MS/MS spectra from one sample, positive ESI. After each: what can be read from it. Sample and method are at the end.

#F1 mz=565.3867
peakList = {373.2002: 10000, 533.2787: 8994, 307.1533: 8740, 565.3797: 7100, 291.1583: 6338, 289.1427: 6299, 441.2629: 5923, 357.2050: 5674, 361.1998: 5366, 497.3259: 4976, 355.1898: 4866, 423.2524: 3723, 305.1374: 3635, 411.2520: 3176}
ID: Mass differences fit C5H8 to 497.3259. tR 741 s.

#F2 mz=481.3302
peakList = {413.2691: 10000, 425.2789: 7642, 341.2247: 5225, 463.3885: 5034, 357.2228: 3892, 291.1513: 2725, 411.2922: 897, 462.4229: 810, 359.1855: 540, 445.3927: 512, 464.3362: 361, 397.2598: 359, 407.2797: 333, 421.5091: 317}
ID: Best ion formula, uncertain: C31H45O4+. A better scan would help confirm this. Some main peaks are unassigned, so the spectrum may be mixed. tR 747 s.

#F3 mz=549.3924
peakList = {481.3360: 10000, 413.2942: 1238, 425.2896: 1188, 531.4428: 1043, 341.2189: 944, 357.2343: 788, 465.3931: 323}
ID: Best ion formula, uncertain: C36H53O4+. A better scan would help confirm this. tR 745 s.

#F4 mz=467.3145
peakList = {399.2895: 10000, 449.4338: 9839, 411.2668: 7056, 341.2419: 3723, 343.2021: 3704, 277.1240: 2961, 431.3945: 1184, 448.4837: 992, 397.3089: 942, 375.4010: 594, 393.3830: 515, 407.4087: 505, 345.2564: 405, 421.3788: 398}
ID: Best ion formula, uncertain: C30H43O4+. A better scan would help confirm this. Some main peaks are unassigned, so the spectrum may be mixed. tR 743 s.

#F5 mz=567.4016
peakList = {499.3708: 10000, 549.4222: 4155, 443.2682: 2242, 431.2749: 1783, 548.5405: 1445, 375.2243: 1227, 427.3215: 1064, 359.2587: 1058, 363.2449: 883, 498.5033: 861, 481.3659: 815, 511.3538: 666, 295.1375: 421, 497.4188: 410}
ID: Best ion formula, uncertain: C36H55O5+. A better scan would help confirm this. Some main peaks are unassigned, so the spectrum may be mixed. tR 747 s.

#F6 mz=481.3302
peakList = {357.2050: (10000, "C22H29O4+"), 481.3296: (7300, "C31H45O4+ precursor"), 291.1581: (6113, "C17H23O4+"), 425.2674: (3562, "C27H37O4+ (loss of C4H8)"), 341.2103: (3008, "C22H29O3+"), 413.2672: (2491, "C26H37O4+ (loss of C5H8)"), 235.0959: (1787, "C13H15O4+"), 285.1476: (902, "C18H21O3+"), 407.2567: (559, "C27H35O3+ (loss of C4H10O)"), 463.3568: 500, 135.1165: (413, "C10H15+"), 109.1008: 380, 219.1013: 375, 289.1428: 341}
ID: Best ion formula, uncertain: C31H45O4+. Confidence 0.88. tR 747 s.

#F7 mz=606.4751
peakList = {334.2408: (10000, "C17H36NO3S+"), 352.2511: (7886, "C17H38NO4S+"), 570.4548: (1987, "C33H64NO4S+ (loss of 2 H2O)"), 124.0061: (1661, "C2H6NO3S+"), 588.4650: (1510, "C33H66NO5S+ (loss of H2O)")}
ID: Likely formula C33H67NO6S ([M+H]+, ion C33H68NO6S+). Likely class: Fatty Acyls. Confidence 0.85. tR 745 s.
Possible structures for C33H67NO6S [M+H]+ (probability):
  0.07 CC(C)CCCCCCCCCCCC(O)C(=O)NC(CS(=O)(=O)O)C(O)CCCCCCCCCCCC(C)C (in silico)
  0.04 CCCCCCCCCCCCCCC(O)C(=O)NC(CS(=O)(=O)O)C(O)CCCCCCCCCCCCCC
  0.89 something else

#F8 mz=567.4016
peakList = {375.2155: (10000, "C22H31O5+"), 357.2051: (6274, "C22H29O4+"), 359.2209: (1937, "C22H31O4+"), 341.2105: (1836, "C22H29O3+"), 285.1477: (1831, "C18H21O3+"), 291.1584: (1765, "C17H23O4+"), 235.0961: (1089, "C13H15O4+"), 239.0910: (1063, "C12H15O5+"), 345.2054: (805, "C21H29O4+"), 303.1588: (751, "C18H23O4+"), 295.1532: (701, "C16H23O5+"), 223.0962: (652, "C12H15O4+"), 219.1012: (633, "C13H15O3+"), 425.2680: (584, "C27H37O4+")}
ID: Likely formula C36H54O5 ([M+H]+, ion C36H55O5+). Likely class: Prenol lipids. Confidence 0.90. tR 747 s.
Possible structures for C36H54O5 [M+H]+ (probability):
  0.06 CCC(C)C(=O)C12C(=O)C3(CC=C(C)CCC=C(C)C)CC(CC(C(C)(C)O)C(CC=C(C)C)(C3=O)C1=O)C2(C)C
  0.04 CCC(C)C(=O)C1C(=O)C2(CC=C(C)C)OC(=O)C(CC=C(C)CCC=C(C)C)(CC(CC=C(C)C)C1(C)C)C2=O
  0.90 something else

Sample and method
Source given for the study: soil microbial community
Acquired on: LTQ Orbitrap Velos Pro
Material: arid grassland soil
Time: 0 min after wet-up
Treatment: dry soil, no rewetting
Method: LC-MS/MS positive mode, reversed-phase lipidomics
Data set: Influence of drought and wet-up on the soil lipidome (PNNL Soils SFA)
